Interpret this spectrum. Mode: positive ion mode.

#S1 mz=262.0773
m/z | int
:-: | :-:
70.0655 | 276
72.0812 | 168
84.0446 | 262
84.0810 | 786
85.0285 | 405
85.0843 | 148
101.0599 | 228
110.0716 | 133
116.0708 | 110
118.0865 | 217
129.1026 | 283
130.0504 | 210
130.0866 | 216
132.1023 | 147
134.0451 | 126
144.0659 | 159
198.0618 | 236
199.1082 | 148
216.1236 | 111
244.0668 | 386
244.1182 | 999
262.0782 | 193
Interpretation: Mass differences fit H2O to 244.0668, CH2O2 + H2O to 198.0618. Fragments with one fitting formula: 110.0716 C5H8N3+. Elutes at 0.3 min.
